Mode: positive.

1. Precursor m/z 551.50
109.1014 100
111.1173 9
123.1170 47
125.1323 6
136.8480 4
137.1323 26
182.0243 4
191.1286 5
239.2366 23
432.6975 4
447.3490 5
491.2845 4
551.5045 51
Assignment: Low-mass fragments fit 137.1323 C10H17+, 125.1323 C9H17+, 123.1170 C9H15+, 111.1173 C8H15+, 109.1014 C8H13+. Formula: undetermined. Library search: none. Observed at 10.2 min.

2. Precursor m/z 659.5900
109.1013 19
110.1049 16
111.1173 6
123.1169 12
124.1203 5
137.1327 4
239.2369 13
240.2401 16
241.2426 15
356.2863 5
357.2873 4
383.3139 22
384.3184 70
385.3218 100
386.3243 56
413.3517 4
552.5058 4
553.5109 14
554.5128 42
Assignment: Low-mass fragments fit 123.1169 C9H15+, 111.1173 C8H15+, 109.1013 C8H13+. Formula: undetermined. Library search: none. Observed at 10.3 min.

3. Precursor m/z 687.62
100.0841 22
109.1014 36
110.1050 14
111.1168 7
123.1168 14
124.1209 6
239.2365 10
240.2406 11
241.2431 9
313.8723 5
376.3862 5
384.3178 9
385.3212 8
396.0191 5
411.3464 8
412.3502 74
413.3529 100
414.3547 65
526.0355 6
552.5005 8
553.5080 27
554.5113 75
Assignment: Low-mass fragments fit 123.1168 C9H15+, 111.1168 C8H15+, 109.1014 C8H13+. Formula: undetermined. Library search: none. Observed at 11.0 min.

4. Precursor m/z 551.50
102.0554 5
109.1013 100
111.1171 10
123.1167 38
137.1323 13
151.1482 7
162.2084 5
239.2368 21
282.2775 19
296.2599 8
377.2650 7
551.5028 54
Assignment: Low-mass fragments fit 151.1482 C11H19+, 137.1323 C10H17+, 123.1167 C9H15+, 111.1171 C8H15+, 109.1013 C8H13+, 102.0554 C4H8NO2+. Formula: undetermined. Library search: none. Observed at 11.0 min.

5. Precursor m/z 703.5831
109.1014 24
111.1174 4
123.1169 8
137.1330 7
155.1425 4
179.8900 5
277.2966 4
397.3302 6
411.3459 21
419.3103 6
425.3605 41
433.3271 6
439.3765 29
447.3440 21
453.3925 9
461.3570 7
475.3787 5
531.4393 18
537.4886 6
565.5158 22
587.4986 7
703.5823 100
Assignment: Low-mass fragments fit 137.1330 C10H17+, 123.1169 C9H15+, 111.1174 C8H15+, 109.1014 C8H13+. Formula: undetermined. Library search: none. Observed at 11.4 min.

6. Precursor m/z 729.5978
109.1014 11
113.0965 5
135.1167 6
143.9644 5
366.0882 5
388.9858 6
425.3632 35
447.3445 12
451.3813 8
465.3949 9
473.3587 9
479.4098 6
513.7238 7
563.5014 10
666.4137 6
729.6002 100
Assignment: Low-mass fragments fit 135.1167 C10H15+, 113.0965 C7H13O+, 109.1014 C8H13+. Formula: undetermined. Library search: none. Observed at 11.5 min.

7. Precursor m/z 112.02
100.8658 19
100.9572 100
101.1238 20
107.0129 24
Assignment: Reads as inorganic or metal-containing ion. Observed at 11.7 min.

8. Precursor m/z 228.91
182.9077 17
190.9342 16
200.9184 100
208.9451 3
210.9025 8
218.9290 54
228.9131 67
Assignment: Reads as inorganic or metal-containing ion. Observed at 12.0 min.

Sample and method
Listed for the study as a whole: Homo sapiens, Felis catus
MS platform: qExactive
Extract: 70% methanol swab extract
Method: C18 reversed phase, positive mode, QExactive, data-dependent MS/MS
Study: Fermentation Festival Samples GNPS
